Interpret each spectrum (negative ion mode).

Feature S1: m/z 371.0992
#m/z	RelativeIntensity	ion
135.0449	32	C8H7O2-
173.0461	17	C7H9O5-
191.0555	100	C7H11O6-
275.4904	9
C16H19O10-; most likely C16H20O10 as [M-H]-. No structure assigned. Likely class: Organooxygen compounds. Estimated probability 0.94. RT = 0.9 min Collision energy 30.
Structure candidates for C16H20O10 [M-H]-, most likely first: O=C(CC(O)c1ccc(O)c(O)c1)OC1CC(O)(C(=O)O)CC(O)C1O (0.25); O=C(O)C(Cc1ccc(O)c(O)c1)OC1CC(O)(C(=O)O)CC(O)C1O (0.03); something else (0.72)

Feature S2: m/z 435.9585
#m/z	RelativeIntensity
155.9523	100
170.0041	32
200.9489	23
Likely inorganic or metal-containing ion. Estimated probability 0.80. RT = 0.9 min Collision energy 30.

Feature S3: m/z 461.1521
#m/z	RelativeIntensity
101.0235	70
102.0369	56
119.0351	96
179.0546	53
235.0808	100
Best ion formula, uncertain: C16H29O15-. RT = 0.9 min Collision energy 30.

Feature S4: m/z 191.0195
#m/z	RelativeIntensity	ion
109.0287	23
111.0086	100	C5H3O3-
127.0396	14
[M-H]- of C6H8O7; a weak lead is Citric acid, O=C(O)CC(O)(CC(=O)O)C(=O)O or something close to it. Estimated probability 0.52. RT = 1.0 min Collision energy 30.
Structure candidates for C6H8O7 [M-H]-, most likely first: Citric acid, O=C(O)CC(O)(CC(=O)O)C(=O)O (0.48); Glucaro-1,4-lactone, O=C1OC(C(O)C(=O)O)C(O)C1O (0.07); something else (0.45)

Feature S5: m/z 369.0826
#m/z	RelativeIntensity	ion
135.0447	28	C8H7O2-
207.0507	100	C7H11O7-
C16H17O10-; most likely C16H18O10 as [M-H]-. No structure assigned. Estimated probability 0.83. RT = 1.0 min Collision energy 30.
Structure candidates for C16H18O10 [M-H]-, most likely first: O=C(C=Cc1ccc(O)c(O)c1)OC1CC(O)(C(=O)O)C(O)C(O)C1O (0.21); O=C(C=Cc1ccc(O)c(O)c1)OC1C(O)C(O)CC(O)(C(=O)O)C1O (in silico) (0.09); something else (0.70)

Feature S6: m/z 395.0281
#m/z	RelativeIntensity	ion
153.0198	100	C7H5O4-
241.0048	81
Ion formula C13H15O12S-; adduct and structure open. Estimated probability 0.99. RT = 1.0 min Collision energy 30.

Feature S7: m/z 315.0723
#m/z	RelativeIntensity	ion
108.0205	100	C6H4O2-•
152.0100	42
153.0187	30	C7H5O4-
[M-H]- of C13H16O9; a weak lead is 2,3-dihydroxybenzoic acid 3-O-glucoside, O=C(O)c1cccc(OC2OC(CO)C(O)C(O)C2O)c1O or something close to it. Likely class: Organooxygen compounds. This scan alone may not settle the call. Estimated probability 0.50. RT = 1.0 min Collision energy 30.
Structure candidates for C13H16O9 [M-H]-, most likely first: 2,3-dihydroxybenzoic acid 3-O-glucoside, O=C(O)c1cccc(OC2OC(CO)C(O)C(O)C2O)c1O (0.17); Protocatechuic acid 3-glucoside, O=C(O)c1ccc(O)c(OC2OC(CO)C(O)C(O)C2O)c1 (0.08); Protocatechuic acid 4-O-beta-glucoside, O=C(O)c1ccc(OC2OC(CO)C(O)C(O)C2O)c(O)c1 (0.05); something else (0.70)

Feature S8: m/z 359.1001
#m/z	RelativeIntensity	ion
135.0446	100	C8H7O2-
179.0331	23
197.0433	28
C15H19O10-; most likely C15H20O10 as [M-H]-. No structure assigned. This scan alone may not settle the call. Estimated probability 0.77. RT = 1.0 min Collision energy 30.
Structure candidates for C15H20O10 [M-H]-, most likely first: O=C(O)C(O)Cc1ccc(OC2OC(CO)C(O)C(O)C2O)c(O)c1 (0.35); O=C(O)C(O)Cc1ccc(O)c(OC2OC(CO)C(O)C(O)C2O)c1 (in silico) (0.04); something else (0.61)

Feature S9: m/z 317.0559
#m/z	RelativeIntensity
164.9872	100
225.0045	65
Best ion formula, uncertain: C9H17O10S-. This scan alone may not settle the call. RT = 1.0 min Collision energy 30.

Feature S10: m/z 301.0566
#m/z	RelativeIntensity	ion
109.1462	49
124.0170	100	C6H4O3-•
168.0058	87	C7H4O5-•
Best ion formula, uncertain: C12H13O9-. Estimated probability 0.71. RT = 1.0 min Collision energy 30.

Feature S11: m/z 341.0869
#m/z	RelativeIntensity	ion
135.0455	54	C8H7O2-
161.0243	100	C9H5O3-
C15H17O9-; most likely C15H18O9 as [M-H]-. No structure assigned. Likely class: Cinnamic acids and derivatives. Estimated probability 0.86. The spectrum may be mixed. RT = 1.0 min Collision energy 30.
Structure candidates for C15H18O9 [M-H]-, most likely first: Caffeic acid hexoside, O=C(C=Cc1ccc(O)c(O)c1)OC1OC(CO)C(O)C(O)C1O (0.11); O=CC(OC(=O)C=Cc1ccc(O)c(O)c1)C(O)C(O)C(O)CO (0.04); something else (0.85)

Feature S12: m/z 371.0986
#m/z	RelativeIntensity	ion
135.0458	55	C8H7O2-
173.0442	45
191.0562	100	C7H11O6-
C16H19O10-; most likely C16H20O10 as [M-H]-. No structure assigned. This scan alone may not settle the call. Estimated probability 0.72. RT = 1.1 min Collision energy 30.
Structure candidates for C16H20O10 [M-H]-, most likely first: O=C(CC(O)c1ccc(O)c(O)c1)OC1CC(O)(C(=O)O)CC(O)C1O (0.12); O=C(CC(O)c1ccc(O)c(O)c1)OC1C(O)CC(O)(C(=O)O)CC1O (0.05); O=C(O)C(Cc1ccc(O)c(O)c1)OC1CC(O)(C(=O)O)CC(O)C1O (0.04); something else (0.79)

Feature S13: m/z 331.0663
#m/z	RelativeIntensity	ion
125.0249	71	C6H5O3-
149.9954	59
168.0058	100	C7H4O5-•
C13H15O10-; most likely C13H16O10 as [M-H]-. No structure assigned. Estimated probability 0.96. RT = 1.1 min Collision energy 30.

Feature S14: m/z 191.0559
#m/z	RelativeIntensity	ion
111.0084	100	C5H3O3-
111.1348	37
Ion formula C7H11O6-; adduct and structure open. This scan alone may not settle the call. Estimated probability 0.95. RT = 1.1 min Collision energy 30.
Structure candidates, most likely first: Conduritol, OC1C=CC(O)C(O)C1O as [M+HCOO]- (0.30); Quinic acid, O=C(O)C1(O)CC(O)C(O)C(O)C1 as [M-H]- (0.21); 4-hydroxymethylcyclopent-4-ene-1,2,3-triol, OCC1=CC(O)C(O)C1O as [M+HCOO]- (0.04); 7-oxabicyclo[4.1.0]heptane-2,3,5-triol, OC1CC(O)C2OC2C1O as [M+HCOO]- (0.03); something else (0.42)

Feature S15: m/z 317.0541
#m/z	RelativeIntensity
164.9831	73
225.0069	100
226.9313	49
Best ion formula, uncertain: C9H17O10S-. This scan alone may not settle the call. Much of the strong signal is not assigned to this ion. RT = 1.1 min Collision energy 30.

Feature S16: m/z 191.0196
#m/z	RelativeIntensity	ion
108.0210	86
111.0088	100	C5H3O3-
C6H7O7-; most likely C6H8O7 as [M-H]-. No structure assigned. This scan alone may not settle the call. Estimated probability 0.75. The spectrum may be mixed. RT = 1.1 min Collision energy 30.
Structure candidates for C6H8O7 [M-H]-, most likely first: Citric acid, O=C(O)CC(O)(CC(=O)O)C(=O)O (0.38); Glucaro-1,4-lactone, O=C1OC(C(O)C(=O)O)C(O)C1O (0.12); 4,5-dehydro-glucuronic acid, O=C(O)C1=C(O)C(O)C(O)C(O)O1 (0.04); something else (0.46)

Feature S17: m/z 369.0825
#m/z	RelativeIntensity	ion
135.0445	100	C8H7O2-
207.0513	36	C7H11O7-
C16H17O10-; most likely C16H18O10 as [M-H]-. No structure assigned. Estimated probability 0.81. RT = 1.1 min Collision energy 30.
Structure candidates for C16H18O10 [M-H]-, most likely first: O=C(C=Cc1ccc(O)c(O)c1)OC1CC(O)(C(=O)O)C(O)C(O)C1O (0.21); O=C(C=Cc1ccc(O)c(O)c1)OC1C(O)C(O)CC(O)(C(=O)O)C1O (in silico) (0.09); something else (0.70)

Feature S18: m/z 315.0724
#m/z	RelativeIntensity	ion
108.0212	100	C6H4O2-•
152.0123	38
[M-H]- of C13H16O9; probably gentisic acid 5-O-beta-glucoside, O=C(O)c1cc(OC2OC(CO)C(O)C(O)C2O)ccc1O or a near isomer. Estimated probability 0.72. RT = 1.2 min Collision energy 30.
Structure candidates for C13H16O9 [M-H]-, most likely first: gentisic acid 5-O-beta-glucoside, O=C(O)c1cc(OC2OC(CO)C(O)C(O)C2O)ccc1O (0.18); 2,5-dihydroxybenzoic acid 2-O-glucoside, O=C(O)c1cc(O)ccc1OC1OC(CO)C(O)C(O)C1O (0.04); something else (0.78)

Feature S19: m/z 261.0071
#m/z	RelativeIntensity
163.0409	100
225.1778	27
Best ion formula, uncertain: C9H9O7S-. This scan alone may not settle the call. RT = 1.2 min Collision energy 30.

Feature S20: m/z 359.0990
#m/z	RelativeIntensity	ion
135.0448	69	C8H7O2-
179.0329	49
182.0223	100	C8H6O5-•
197.0456	83	C9H9O5-
[M-H]- of C15H20O10; a weak lead is O=C(O)C(O)Cc1ccc(OC2OC(CO)C(O)C(O)C2O)c(O)c1 or something close to it. Estimated probability 0.51. RT = 1.2 min Collision energy 30.

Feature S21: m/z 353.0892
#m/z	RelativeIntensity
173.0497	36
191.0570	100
Ion formula C16H17O9-; adduct and structure open. This scan alone may not settle the call. RT = 1.2 min Collision energy 30.

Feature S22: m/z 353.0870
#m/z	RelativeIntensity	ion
135.0460	47
179.0352	71	C9H7O4- caffeate
191.0556	100	C7H11O6- quinate
[M-H]- of C16H18O9, probably Chlorogenic Acid, O=C(C=Cc1ccc(O)c(O)c1)OC1CC(O)(C(=O)O)CC(O)C1O. Likely class: Cinnamic acids and derivatives. Estimated probability 0.85. RT = 1.2 min Collision energy 30.
Structure candidates for C16H18O9 [M-H]-, most likely first: Chlorogenic Acid, O=C(C=Cc1ccc(O)c(O)c1)OC1CC(O)(C(=O)O)CC(O)C1O (0.85); Cryptochlorogenic acid, O=C(C=Cc1ccc(O)c(O)c1)OC1C(O)CC(O)(C(=O)O)CC1O (0.04); something else (0.11)

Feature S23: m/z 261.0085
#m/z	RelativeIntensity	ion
119.0494	100	C8H7O-
135.0442	84	C8H7O2-
163.0393	98	C9H7O3-
Best ion formula, uncertain: C9H9O7S-. This scan alone may not settle the call. Estimated probability 0.77. RT = 1.2 min Collision energy 30.
Structure candidates for C9H10O7S [M-H]-, most likely first: Dihydro caffeic acid 3-O-sulfate, O=C(O)CCc1ccc(O)c(OS(=O)(=O)O)c1 (0.09); Tichocarpol A, O=C(O)C(Cc1ccc(O)cc1)OS(=O)(=O)O (0.03); something else (0.88)

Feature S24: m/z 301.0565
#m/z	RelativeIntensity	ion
125.0239	49	C6H5O3-
149.9964	40
168.0059	100	C7H4O5-•
C12H13O9-; most likely C12H14O9 as [M-H]-. No structure assigned. Estimated probability 0.98. RT = 1.2 min Collision energy 30.

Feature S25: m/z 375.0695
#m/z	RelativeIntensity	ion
179.0338	100	C9H7O4- caffeate
201.0138	71
[M+Na-2H]- of C16H18O9, probably Chlorogenic Acid, O=C(C=Cc1ccc(O)c(O)c1)OC1CC(O)(C(=O)O)CC(O)C1O. Another ion of the same compound would help confirm this. Estimated probability 0.72. RT = 1.2 min Collision energy 30.

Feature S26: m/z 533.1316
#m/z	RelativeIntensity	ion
171.1343	15
179.0330	57
191.0551	100	C7H11O6-
C25H25O13-; most likely C25H26O13 as [M-H]-. No structure assigned. Likely class: Organooxygen compounds. This scan alone may not settle the call. Estimated probability 0.93. RT = 1.2 min Collision energy 30.

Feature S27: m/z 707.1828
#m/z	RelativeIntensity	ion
179.0341	49	C9H7O4-
191.0556	56	C7H11O6-
353.0882	100	C16H17O9-
Ion formula C32H35O18-; adduct and structure open. Estimated probability 1.00. RT = 1.3 min Collision energy 30.

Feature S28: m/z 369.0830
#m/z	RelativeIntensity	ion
135.0447	100	C8H7O2-
207.0491	90
C16H17O10-; most likely C16H18O10 as [M-H]-. No structure assigned. Estimated probability 0.83. RT = 1.3 min Collision energy 30.
Structure candidates for C16H18O10 [M-H]-, most likely first: O=C(C=Cc1ccc(O)c(O)c1)OC1CC(O)(C(=O)O)C(O)C(O)C1O (0.21); O=C(C=Cc1ccc(O)c(O)c1)OC1C(O)C(O)CC(O)(C(=O)O)C1O (in silico) (0.09); something else (0.70)

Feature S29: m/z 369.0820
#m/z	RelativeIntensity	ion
135.0454	90	C8H7O2-
189.0424	28
207.0509	100	C7H11O7-
C16H17O10-; most likely C16H18O10 as [M-H]-. No structure assigned. This scan alone may not settle the call. Estimated probability 0.92. RT = 1.5 min Collision energy 30.
Structure candidates for C16H18O10 [M-H]-, most likely first: O=C(C=Cc1ccc(O)c(O)c1)OC1CC(O)(C(=O)O)C(O)C(O)C1O (0.18); O=C(C=Cc1ccc(O)c(O)c1)OC1C(O)C(O)CC(O)(C(=O)O)C1O (in silico) (0.04); something else (0.78)

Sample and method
Source: Ipomoea batatas
Instrument: Shimadzu LCMS-9030
Extract: 80% methanol
Strain: Jane
Method: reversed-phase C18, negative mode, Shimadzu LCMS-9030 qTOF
Material: leaves
Sample metadata: number: 2
Data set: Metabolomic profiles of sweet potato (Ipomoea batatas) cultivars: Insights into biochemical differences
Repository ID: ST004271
